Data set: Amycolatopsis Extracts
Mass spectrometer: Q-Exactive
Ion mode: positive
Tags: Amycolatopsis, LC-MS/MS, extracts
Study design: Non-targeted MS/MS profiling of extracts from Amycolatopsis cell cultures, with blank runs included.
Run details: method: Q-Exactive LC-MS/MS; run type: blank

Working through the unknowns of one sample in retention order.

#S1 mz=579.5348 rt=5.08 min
w (0-10%): 137.133 [C10H17+] / 111.118 [C8H15+]
m (10-30%): 327.291 [C20H39O3+] / 109.102 [C8H13+] / 97.102 [C7H13+] / 85.101 [C6H13+] / 83.086 [C6H11+] / 81.071 [C6H9+]
s (30-70%): 95.086 [C7H11+]
vs (70-100%): 579.537 [C37H71O4+ precursor]
ID: C37H71O4+; most likely C37H72O5 as [M+H-H2O]+. No structure assigned. Likely class: Glycerolipids. Confidence 0.82.

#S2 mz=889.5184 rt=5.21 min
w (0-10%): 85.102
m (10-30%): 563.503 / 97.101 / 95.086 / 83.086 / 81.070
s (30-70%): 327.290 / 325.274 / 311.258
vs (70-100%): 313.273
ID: By mass alone: 97.101 C7H13+, 95.086 C7H11+, 85.102 C6H13+, 83.086 C6H11+, 81.070 C6H9+. No formula scored well. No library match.

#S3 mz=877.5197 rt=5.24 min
w (0-10%): 239.237 / 123.117 [C9H15+] / 97.101 [C7H13+]
m (10-30%): 109.101 [C8H13+] / 95.086 [C7H11+] / 85.101 [C6H13+] / 83.086 [C6H11+] / 81.070 [C6H9+]
vs (70-100%): 551.504 [C35H67O4+] / 313.273 [C19H37O3+]
ID: Likely the lipid PI 34:0 (C43H83O13P, [M+K]+). Another ion of the same compound would help confirm this. Confidence 0.88.

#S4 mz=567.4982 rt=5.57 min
m (10-30%): 355.285 [C21H39O4+] / 313.273 [C19H37O3+] / 123.117 [C9H15+] / 109.101 [C8H13+] / 97.101 [C7H13+] / 85.101 [C6H13+] / 83.086 [C6H11+] / 81.070 [C6H9+]
s (30-70%): 95.086 [C7H11+]
vs (70-100%): 567.500 [C35H67O5+ precursor]
ID: Tentative composition C35H67O5+.

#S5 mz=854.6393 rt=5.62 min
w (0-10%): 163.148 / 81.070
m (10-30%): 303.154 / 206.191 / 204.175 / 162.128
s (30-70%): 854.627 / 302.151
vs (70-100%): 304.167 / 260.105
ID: By mass alone: 163.148 C12H19+, 162.128 C11H16N+, 81.070 C6H9+. No formula scored well. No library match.

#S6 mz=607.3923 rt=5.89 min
w (0-10%): 607.392 [C38H56O4P+ precursor]
m (10-30%): 327.078
s (30-70%): 551.328 [C34H48O4P+ loss of C4H8] / 439.203 [C26H32O4P+] / 383.141 [C22H24O4P+]
vs (70-100%): 495.266 [C30H40O4P+]
ID: C38H56O4P+; most likely C38H55O4P as [M+H]+. No structure assigned. Confidence 0.86.
Ranked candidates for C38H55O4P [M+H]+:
  0.16 CC(C)(C)c1ccc(OP(=O)(Oc2ccc(C(C)(C)C)cc2C(C)(C)C)Oc2ccc(C(C)(C)C)cc2C(C)(C)C)cc1 (in silico)
  0.04 (2-tert-butylphenyl) bis(2,4-ditert-butylphenyl) phosphate, CC(C)(C)c1ccc(OP(=O)(Oc2ccccc2C(C)(C)C)Oc2ccc(C(C)(C)C)cc2C(C)(C)C)c(C(C)(C)C)c1
  0.80 other

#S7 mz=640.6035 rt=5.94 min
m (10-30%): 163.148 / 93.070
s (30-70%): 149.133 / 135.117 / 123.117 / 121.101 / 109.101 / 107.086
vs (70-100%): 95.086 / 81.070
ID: Ranked ion formulas (unconfirmed): C43H78NO2+ (score 0.75, explains 100%). If right, neutral C43H74O2, [M+NH4]+. If C43H78NO2+: main product ions: 163.148 C12H19+, 149.133 C11H17+, 135.117 C10H15+, 123.117 C9H15+, 121.101 C9H13+, 109.101 C8H13+, 107.086 C8H11+, 95.086 C7H11+, 93.070 C7H9+, 81.070 C6H9+. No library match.

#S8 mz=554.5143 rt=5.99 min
w (0-10%): 138.127 [C9H16N+] / 123.117 [C9H15+] / 121.101 [C9H13+]
m (10-30%): 174.149 [C9H20NO2+] / 128.144 [C8H18N+] / 95.085 [C7H11+] / 81.070 [C6H9+]
s (30-70%): 396.384 [C25H50NO2+] / 156.139 [C9H18NO+]
vs (70-100%): 158.154 [C9H20NO+]
ID: Tentative composition C34H68NO4+. Confidence 0.84.

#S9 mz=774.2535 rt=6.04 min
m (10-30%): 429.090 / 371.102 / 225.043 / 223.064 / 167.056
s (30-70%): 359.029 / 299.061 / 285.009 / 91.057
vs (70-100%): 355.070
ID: Likely siloxane background ion. Confidence 0.95.

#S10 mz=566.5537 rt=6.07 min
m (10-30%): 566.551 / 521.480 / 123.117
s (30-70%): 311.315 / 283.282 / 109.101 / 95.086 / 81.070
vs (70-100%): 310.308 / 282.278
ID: By mass alone: 123.117 C9H15+, 109.101 C8H13+, 95.086 C7H11+, 81.070 C6H9+. Ranked ion formulas (unconfirmed): C36H72NO3+ (score 0.50, explains 81%). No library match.

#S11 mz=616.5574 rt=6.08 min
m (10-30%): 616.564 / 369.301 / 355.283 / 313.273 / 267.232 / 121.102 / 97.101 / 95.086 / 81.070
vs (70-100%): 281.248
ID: By mass alone: 121.102 C9H13+, 97.101 C7H13+, 95.086 C7H11+, 81.070 C6H9+. Ranked ion formulas (unconfirmed): C36H74NO6+ (score 0.18, explains 89%). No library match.

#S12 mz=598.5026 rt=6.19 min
w (0-10%): 165.091 [C10H13O2+] / 149.096 [C10H13O+] / 109.101 [C8H13+]
m (10-30%): 465.395 [C29H53O4+] / 213.113 [C11H17O4+] / 185.118 [C10H17O3+] / 107.086 [C8H11+] / 99.044 [C5H7O2+]
s (30-70%): 437.400 [C28H53O3+]
vs (70-100%): 167.107 [C10H15O2+]
ID: C35H68NO6+; most likely C35H64O6 as [M+NH4]+. No structure assigned. Confidence 0.77.

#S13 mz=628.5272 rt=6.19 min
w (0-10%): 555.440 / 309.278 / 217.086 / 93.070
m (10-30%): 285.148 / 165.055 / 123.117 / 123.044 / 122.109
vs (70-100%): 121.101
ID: By mass alone: 123.117 C9H15+, 121.101 C9H13+, 93.070 C7H9+. Ranked ion formulas (unconfirmed): C40H70NO4+ (score 0.09, explains 96%). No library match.

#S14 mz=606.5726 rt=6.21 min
w (0-10%): 165.056 / 151.096 [C6H15O4+] / 109.101 / 87.044 [C4H7O2+] / 81.070
m (10-30%): 606.577 / 177.112
s (30-70%): 133.086
vs (70-100%): 239.149 [C10H23O6+] / 89.060
ID: Tentative composition C35H76NO6+. Confidence 0.67.
Ranked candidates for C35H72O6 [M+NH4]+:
  0.17 CCCCCCCCCCCCCCCCCCCCCCCCCOCCOCCOCCOCCOCCO (in silico)
  0.83 other

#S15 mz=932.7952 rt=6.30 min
m (10-30%): 337.274 [C21H37O3+] / 121.101 [C9H13+] / 107.086 [C8H11+] / 93.070 [C7H9+] / 83.086 [C6H11+]
s (30-70%): 879.744 [C57H99O6+ loss of 2 H2O + NH3] / 109.101 [C8H13+] / 95.086 [C7H11+] / 81.070 [C6H9+]
vs (70-100%): 599.503 [C39H67O4+]
ID: Tentative composition C57H106NO8+.

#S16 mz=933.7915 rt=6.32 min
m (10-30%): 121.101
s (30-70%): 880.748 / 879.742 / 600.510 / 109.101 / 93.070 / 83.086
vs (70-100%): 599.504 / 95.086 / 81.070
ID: Tentative composition C57H106NO8+. The selected precursor is its M+1 isotope peak. Confidence 0.54.

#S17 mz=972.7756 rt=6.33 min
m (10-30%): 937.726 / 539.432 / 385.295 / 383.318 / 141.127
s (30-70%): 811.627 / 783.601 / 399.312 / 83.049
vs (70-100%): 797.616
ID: No formula scored well. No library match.

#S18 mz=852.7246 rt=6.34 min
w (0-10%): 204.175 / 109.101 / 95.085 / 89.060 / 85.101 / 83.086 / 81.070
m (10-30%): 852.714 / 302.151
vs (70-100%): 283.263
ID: By mass alone: 109.101 C8H13+, 95.085 C7H11+, 85.101 C6H13+. No formula scored well. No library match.

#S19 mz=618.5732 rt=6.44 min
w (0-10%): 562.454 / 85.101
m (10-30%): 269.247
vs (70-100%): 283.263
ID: Ranked ion formulas (unconfirmed): C36H76NO6+ (score 0.09, explains 80%). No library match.

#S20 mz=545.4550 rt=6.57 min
w (0-10%): 283.263 [C18H35O2+] / 175.112 [C12H15O+] / 83.049 [C5H7O+]
m (10-30%): 233.154 [C15H21O2+] / 229.158 [C16H21O+] / 219.102 [C13H15O3+] / 173.096 [C12H13O+]
s (30-70%): 545.458 [C35H61O4+ precursor] / 231.138 [C15H19O2+]
vs (70-100%): 275.164 [C17H23O3+]
ID: Tentative composition C35H61O4+. Confidence 0.81.

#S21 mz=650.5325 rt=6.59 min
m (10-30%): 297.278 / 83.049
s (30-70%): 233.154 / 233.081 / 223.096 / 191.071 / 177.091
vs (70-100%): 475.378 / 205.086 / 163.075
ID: Ranked ion formulas (unconfirmed): C34H72N3O8+ (score 0.18, explains 94%); C39H72NO6+ (score 0.09, explains 94%). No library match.

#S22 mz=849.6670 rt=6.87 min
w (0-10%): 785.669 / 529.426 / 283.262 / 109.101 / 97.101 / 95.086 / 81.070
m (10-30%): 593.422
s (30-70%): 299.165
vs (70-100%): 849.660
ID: By mass alone: 109.101 C8H13+, 97.101 C7H13+, 95.086 C7H11+, 81.070 C6H9+. No formula scored well. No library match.

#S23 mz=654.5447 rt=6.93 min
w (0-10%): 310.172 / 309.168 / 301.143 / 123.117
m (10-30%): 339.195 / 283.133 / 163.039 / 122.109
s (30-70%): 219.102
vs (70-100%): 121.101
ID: By mass alone: 123.117 C9H15+, 121.101 C9H13+. No formula scored well. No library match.

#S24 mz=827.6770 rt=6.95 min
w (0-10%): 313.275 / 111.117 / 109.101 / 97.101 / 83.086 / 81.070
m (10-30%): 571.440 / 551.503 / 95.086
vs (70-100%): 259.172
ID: By mass alone: 109.101 C8H13+, 97.101 C7H13+, 95.086 C7H11+, 83.086 C6H11+, 81.070 C6H9+. No formula scored well. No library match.

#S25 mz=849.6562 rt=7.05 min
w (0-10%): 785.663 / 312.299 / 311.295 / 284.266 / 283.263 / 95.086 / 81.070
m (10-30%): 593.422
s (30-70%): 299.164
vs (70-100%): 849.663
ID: By mass alone: 95.086 C7H11+, 81.070 C6H9+. No formula scored well. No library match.

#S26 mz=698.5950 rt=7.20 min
w (0-10%): 239.237 [C16H31O+]
m (10-30%): 113.060 [C6H9O2+] / 109.102 [C8H13+] / 95.086 [C7H11+] / 85.101 [C6H13+] / 85.065 [C5H9O+] / 83.086 [C6H11+] / 81.070 [C6H9+]
vs (70-100%): 551.503 [C35H67O4+] / 425.326 [C25H45O5+]
ID: C41H80NO7+; most likely C41H76O7 as [M+NH4]+. No structure assigned. Likely class: Glycerolipids. Confidence 0.92.

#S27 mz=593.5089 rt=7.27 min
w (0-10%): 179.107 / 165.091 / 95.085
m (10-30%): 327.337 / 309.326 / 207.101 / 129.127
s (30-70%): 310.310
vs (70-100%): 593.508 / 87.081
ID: Ranked ion formulas (unconfirmed): C32H69N2O7+ (score 0.08, explains 100%). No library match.

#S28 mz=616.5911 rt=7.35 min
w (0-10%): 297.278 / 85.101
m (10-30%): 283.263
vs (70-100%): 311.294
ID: Ranked ion formulas (unconfirmed): C37H78NO5+ (score 0.62, explains 81%). If right, neutral C37H74O5, [M+NH4]+. If C37H78NO5+: fragments: 311.294 C20H39O2+, 297.278 C19H37O2+, 283.263 C18H35O2+. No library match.

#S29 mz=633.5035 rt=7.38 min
w (0-10%): 517.419 [C31H58NaO4+] / 495.437 [C29H60NaO4+] / 290.146 / 289.142 / 109.101 [C8H13+] / 99.080 [C6H11O+] / 95.086 [C7H11+]
m (10-30%): 284.266 / 283.263 [C18H35O2+]
vs (70-100%): 633.506 [C37H70NaO6+ precursor]
ID: Tentative composition C37H70NaO6+. Confidence 0.66.

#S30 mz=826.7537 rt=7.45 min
m (10-30%): 565.518 [C36H69O4+] / 97.101 [C7H13+]
s (30-70%): 549.488 / 537.487 [C34H65O4+] / 109.101 [C8H13+] / 95.086 [C7H11+] / 83.086 [C6H11+] / 81.070 [C6H9+]
vs (70-100%): 551.503 [C35H67O4+] / 535.473
ID: Tentative composition C50H100NO7+.

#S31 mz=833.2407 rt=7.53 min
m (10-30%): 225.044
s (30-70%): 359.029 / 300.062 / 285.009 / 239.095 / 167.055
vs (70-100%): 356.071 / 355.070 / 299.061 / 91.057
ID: Likely siloxane background ion. Confidence 0.95.

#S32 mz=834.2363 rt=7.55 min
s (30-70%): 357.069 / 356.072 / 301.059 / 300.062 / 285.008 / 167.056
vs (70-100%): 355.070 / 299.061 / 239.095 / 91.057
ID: No formula scored well. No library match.

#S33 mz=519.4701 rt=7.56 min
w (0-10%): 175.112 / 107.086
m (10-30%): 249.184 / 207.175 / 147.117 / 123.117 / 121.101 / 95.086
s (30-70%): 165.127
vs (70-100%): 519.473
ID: By mass alone: 123.117 C9H15+, 121.101 C9H13+, 107.086 C8H11+, 95.086 C7H11+. Ranked ion formulas (unconfirmed): C29H63N2O5+ (score 0.26, explains 100%). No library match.

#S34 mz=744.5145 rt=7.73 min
w (0-10%): 81.070 [C6H9+]
m (10-30%): 581.514 / 429.238 [C20H39NaO6P+] / 415.221 [C19H37NaO6P+] / 333.276 [C20H38NaO2+] / 164.008 [C2H8NNaO4P+]
s (30-70%): 603.496 [C36H68NaO5+] / 120.966
vs (70-100%): 744.514 [C38H76NNaO9P+ precursor] / 701.473 [C36H71NaO9P+ loss of C2H5N]
ID: A weak lead: PE 33:0;O, C38H76NO9P, [M+Na]+. Confidence 0.80.

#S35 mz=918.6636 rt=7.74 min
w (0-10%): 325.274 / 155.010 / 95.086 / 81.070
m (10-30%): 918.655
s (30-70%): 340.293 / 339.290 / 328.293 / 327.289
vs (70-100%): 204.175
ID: By mass alone: 95.086 C7H11+, 81.070 C6H9+. No formula scored well. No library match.

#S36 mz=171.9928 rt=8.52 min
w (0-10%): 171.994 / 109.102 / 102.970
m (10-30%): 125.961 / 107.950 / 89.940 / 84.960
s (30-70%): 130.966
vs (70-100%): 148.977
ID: Likely inorganic or metal-containing ion. Confidence 0.80.
